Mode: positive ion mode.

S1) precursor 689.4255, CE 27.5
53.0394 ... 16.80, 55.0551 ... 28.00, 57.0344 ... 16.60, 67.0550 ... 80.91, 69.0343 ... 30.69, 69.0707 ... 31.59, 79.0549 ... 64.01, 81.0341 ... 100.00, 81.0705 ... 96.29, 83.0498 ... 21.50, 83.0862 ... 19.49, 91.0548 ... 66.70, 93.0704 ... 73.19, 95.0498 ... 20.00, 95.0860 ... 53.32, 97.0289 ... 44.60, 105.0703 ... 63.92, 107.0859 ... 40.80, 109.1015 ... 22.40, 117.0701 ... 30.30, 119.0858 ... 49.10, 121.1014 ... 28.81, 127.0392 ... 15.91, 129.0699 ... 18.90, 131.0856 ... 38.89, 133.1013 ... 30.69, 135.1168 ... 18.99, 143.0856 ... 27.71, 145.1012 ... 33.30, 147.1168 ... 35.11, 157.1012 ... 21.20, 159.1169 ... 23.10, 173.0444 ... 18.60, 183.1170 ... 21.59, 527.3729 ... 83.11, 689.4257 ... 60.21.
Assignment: Losses from the precursor: C6H10O5 to 527.3729. Low-mass fragments fit 93.0704 C7H9+, 91.0548 C7H7+, 81.0705 C6H9+, 81.0341 C5H5O+, 79.0549 C6H7+. Candidate ion formulas, none certain: C39H61O10+, score 0.68. The first would be C39H60O10 as [M+H]+. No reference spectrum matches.

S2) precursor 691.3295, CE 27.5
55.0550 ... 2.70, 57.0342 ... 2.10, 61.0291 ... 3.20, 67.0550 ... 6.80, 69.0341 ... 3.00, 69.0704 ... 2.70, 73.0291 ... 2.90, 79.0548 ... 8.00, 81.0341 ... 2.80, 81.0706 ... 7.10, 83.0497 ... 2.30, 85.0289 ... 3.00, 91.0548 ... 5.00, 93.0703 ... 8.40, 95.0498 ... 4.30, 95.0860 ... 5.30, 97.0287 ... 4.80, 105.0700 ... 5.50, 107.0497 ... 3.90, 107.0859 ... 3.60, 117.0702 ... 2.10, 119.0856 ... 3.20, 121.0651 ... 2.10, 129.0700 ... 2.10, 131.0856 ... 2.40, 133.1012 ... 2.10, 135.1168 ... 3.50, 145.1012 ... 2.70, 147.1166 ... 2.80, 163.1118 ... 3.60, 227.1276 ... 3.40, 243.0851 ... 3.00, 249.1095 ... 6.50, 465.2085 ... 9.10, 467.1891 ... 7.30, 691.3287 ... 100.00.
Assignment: Low-mass fragments fit 105.0700 C8H9+, 95.0860 C7H11+, 93.0703 C7H9+, 81.0706 C6H9+, 79.0548 C6H7+. No confident formula. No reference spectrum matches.

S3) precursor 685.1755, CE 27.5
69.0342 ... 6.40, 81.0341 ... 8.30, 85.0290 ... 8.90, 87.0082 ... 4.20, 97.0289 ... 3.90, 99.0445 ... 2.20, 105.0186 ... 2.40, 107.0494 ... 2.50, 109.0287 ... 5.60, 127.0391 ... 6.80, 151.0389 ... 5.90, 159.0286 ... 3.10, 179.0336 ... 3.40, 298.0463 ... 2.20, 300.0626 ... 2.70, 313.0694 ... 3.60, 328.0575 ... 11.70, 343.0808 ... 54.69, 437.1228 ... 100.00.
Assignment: Low-mass fragments fit 151.0389 C8H7O3+, 127.0391 C6H7O3+, 109.0287 C6H5O2+, 85.0290 C4H5O2+, 81.0341 C5H5O+. No confident formula. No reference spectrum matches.

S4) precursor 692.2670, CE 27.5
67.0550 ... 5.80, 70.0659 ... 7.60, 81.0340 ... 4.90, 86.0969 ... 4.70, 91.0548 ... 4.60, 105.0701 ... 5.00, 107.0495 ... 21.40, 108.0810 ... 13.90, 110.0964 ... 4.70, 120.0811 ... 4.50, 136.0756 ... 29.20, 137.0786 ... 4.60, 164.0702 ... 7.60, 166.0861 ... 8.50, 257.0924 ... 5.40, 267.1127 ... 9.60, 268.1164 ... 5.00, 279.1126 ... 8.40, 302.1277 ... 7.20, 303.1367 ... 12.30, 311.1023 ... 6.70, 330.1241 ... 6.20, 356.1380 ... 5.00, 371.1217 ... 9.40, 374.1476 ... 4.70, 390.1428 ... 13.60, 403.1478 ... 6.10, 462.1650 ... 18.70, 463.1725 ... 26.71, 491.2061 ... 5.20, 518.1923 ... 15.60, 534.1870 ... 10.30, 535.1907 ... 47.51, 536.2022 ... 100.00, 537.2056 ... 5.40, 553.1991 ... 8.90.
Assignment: Low-mass fragments fit 136.0756 C8H10NO+, 108.0810 C7H10N+, 107.0495 C7H7O+. No confident formula. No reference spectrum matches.

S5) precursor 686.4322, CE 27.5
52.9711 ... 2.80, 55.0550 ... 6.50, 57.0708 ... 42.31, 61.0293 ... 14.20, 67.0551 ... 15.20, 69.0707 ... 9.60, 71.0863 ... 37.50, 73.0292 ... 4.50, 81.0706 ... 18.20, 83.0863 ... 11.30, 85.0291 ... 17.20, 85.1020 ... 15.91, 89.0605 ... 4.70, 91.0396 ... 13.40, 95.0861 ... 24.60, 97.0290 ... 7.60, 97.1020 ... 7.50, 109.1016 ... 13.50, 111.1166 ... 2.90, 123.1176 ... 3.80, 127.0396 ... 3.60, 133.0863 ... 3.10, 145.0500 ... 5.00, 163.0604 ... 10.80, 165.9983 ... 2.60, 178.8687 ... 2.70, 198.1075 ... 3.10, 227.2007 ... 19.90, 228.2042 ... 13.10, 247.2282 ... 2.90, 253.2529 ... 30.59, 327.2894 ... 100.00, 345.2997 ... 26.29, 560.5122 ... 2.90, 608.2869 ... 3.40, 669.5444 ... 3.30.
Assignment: Ion formula probably C32H64NO14+.

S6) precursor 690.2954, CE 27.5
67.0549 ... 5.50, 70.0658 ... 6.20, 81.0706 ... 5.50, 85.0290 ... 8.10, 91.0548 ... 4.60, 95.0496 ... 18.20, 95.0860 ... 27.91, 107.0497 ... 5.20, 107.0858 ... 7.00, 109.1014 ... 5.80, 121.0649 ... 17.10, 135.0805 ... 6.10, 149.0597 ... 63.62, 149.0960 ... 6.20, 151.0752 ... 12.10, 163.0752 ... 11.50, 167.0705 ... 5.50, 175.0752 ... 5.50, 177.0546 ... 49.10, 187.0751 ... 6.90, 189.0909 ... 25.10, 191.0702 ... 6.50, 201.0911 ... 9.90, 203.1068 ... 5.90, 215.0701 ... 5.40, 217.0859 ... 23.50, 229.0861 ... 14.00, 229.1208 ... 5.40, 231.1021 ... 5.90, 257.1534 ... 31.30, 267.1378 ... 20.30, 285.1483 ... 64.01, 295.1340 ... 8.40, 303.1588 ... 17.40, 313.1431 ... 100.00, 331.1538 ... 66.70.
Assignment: Assigned ions: 257.1534 C17H21O2+, 217.0859 C13H13O3+, 189.0909 C12H13O2+, 177.0546 C10H9O3+, 149.0597 C9H9O2+, 95.0860 C7H11+. Ion formula probably C31H48NO16+.

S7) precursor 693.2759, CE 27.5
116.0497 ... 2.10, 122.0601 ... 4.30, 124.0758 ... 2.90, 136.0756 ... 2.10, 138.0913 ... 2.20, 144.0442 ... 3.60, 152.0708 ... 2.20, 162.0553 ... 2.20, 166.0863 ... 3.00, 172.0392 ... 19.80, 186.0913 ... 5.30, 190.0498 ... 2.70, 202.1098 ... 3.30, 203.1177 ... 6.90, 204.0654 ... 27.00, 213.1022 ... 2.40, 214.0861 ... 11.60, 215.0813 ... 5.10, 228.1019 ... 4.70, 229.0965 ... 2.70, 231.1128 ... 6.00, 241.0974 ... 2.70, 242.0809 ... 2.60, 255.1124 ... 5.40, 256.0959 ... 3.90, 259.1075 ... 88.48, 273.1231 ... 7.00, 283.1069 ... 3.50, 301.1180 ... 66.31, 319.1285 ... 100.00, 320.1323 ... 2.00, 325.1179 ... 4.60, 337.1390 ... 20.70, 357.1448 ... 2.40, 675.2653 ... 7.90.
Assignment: Main product ions: 259.1075 C14H15N2O3+, 204.0654 C11H10NO3+. Ion formula probably C35H41N4O11+.

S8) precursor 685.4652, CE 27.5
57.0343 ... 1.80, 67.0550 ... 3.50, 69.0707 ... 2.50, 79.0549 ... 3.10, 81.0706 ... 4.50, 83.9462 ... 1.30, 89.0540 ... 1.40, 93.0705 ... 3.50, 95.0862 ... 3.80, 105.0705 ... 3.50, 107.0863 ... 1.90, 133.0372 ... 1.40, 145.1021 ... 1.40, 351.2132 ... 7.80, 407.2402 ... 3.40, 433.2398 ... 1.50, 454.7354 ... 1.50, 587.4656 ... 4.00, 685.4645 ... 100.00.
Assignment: Low-mass fragments fit 107.0863 C8H11+, 105.0705 C8H9+, 95.0862 C7H11+, 93.0705 C7H9+, 79.0549 C6H7+. No confident formula. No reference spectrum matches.

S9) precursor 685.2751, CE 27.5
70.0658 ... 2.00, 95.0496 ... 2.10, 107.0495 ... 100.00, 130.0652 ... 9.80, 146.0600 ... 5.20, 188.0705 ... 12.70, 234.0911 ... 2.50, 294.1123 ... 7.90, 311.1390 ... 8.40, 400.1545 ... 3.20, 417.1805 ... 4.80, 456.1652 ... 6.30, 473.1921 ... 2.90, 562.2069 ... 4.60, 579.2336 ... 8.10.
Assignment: Low-mass fragments fit 146.0600 C9H8NO+, 130.0652 C9H8N+, 107.0495 C7H7O+. Candidate ion formulas, none certain: C30H45N4O12S+, score 0.09. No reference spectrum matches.

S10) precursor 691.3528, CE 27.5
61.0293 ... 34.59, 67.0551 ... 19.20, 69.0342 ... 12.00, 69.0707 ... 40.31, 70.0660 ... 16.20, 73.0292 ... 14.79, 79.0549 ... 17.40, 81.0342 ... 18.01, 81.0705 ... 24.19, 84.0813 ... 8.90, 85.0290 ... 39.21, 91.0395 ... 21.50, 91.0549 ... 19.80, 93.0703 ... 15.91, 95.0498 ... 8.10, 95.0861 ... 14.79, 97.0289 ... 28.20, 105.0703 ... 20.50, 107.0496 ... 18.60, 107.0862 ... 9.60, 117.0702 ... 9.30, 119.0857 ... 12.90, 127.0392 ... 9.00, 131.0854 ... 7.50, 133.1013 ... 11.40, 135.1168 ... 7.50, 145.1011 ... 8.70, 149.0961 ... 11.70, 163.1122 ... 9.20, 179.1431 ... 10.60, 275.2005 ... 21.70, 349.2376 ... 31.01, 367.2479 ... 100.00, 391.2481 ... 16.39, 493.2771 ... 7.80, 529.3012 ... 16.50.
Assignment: Losses from the precursor: C6H10O5 to 529.3012, C12H20O10 to 367.2479. Low-mass fragments fit 105.0703 C8H9+, 97.0289 C5H5O2+, 91.0395 C3H7O3+, 85.0290 C4H5O2+, 81.0705 C6H9+. No confident formula. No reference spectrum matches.

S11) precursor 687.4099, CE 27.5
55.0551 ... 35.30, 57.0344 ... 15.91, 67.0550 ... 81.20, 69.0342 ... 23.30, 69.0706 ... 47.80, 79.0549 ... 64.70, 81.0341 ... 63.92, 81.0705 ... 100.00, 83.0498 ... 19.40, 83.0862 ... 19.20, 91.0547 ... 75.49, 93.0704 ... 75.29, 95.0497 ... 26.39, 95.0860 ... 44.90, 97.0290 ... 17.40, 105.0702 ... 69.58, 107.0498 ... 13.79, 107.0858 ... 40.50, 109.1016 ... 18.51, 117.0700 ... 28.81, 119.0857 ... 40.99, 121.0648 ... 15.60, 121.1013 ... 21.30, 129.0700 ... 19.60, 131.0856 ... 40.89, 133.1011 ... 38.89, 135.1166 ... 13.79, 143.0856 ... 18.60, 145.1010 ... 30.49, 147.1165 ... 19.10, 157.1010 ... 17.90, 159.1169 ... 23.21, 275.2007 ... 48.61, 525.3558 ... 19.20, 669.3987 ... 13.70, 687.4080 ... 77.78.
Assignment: Low-mass fragments fit 105.0702 C8H9+, 93.0704 C7H9+, 91.0547 C7H7+, 81.0705 C6H9+, 79.0549 C6H7+. No confident formula. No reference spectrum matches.

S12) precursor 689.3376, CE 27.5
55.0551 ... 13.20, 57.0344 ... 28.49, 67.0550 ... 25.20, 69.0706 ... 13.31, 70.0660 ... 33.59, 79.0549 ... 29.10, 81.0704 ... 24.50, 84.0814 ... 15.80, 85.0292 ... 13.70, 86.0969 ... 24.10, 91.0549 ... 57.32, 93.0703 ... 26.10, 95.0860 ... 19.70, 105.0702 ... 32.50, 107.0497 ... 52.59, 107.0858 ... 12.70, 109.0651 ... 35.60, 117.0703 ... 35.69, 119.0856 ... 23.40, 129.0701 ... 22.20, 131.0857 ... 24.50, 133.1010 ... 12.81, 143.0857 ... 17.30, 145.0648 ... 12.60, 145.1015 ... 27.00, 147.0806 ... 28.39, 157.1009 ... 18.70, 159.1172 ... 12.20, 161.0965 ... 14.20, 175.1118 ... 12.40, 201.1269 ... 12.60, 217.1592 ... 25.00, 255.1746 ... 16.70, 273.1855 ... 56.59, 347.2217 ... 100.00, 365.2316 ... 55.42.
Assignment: Low-mass fragments fit 117.0703 C9H9+, 109.0651 C7H9O+, 107.0497 C7H7O+, 105.0702 C8H9+, 91.0549 C7H7+. No confident formula. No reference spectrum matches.

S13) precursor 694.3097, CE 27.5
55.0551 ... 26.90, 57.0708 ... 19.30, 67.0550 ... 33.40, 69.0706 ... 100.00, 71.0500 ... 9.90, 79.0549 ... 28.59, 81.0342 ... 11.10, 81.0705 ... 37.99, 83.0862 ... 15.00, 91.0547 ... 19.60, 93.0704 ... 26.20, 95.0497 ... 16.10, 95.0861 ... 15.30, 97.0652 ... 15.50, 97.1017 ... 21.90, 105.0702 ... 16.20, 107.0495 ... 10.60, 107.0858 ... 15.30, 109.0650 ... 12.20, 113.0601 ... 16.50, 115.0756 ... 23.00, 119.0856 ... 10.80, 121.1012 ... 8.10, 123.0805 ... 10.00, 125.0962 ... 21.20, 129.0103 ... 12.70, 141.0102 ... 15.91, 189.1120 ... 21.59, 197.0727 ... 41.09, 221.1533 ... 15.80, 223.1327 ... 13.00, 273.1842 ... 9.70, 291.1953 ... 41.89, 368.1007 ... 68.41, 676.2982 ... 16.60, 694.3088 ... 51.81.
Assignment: Low-mass fragments fit 115.0756 C6H11O2+, 97.1017 C7H13+, 93.0704 C7H9+, 81.0705 C6H9+, 79.0549 C6H7+. No confident formula. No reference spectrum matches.

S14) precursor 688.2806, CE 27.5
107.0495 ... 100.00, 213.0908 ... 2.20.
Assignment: Ion formula probably C31H46NO16+.

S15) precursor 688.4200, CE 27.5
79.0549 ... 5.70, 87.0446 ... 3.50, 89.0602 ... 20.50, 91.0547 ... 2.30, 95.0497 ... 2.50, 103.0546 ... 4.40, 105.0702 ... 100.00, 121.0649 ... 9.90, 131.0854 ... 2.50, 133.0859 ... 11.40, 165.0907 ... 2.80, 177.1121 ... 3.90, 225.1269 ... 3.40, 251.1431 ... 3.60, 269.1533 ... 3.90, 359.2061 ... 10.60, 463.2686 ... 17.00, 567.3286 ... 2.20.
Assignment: Low-mass fragments fit 133.0859 C6H13O3+, 121.0649 C8H9O+, 105.0702 C8H9+, 89.0602 C4H9O2+, 79.0549 C6H7+. No confident formula. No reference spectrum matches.

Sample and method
Organism listed for the study: Cucurbita moschata
Mass spectrometer: Q Exactive
Dataset: Reference metabolome of Cucurbita moschata, several tissues, redundant spectra removed
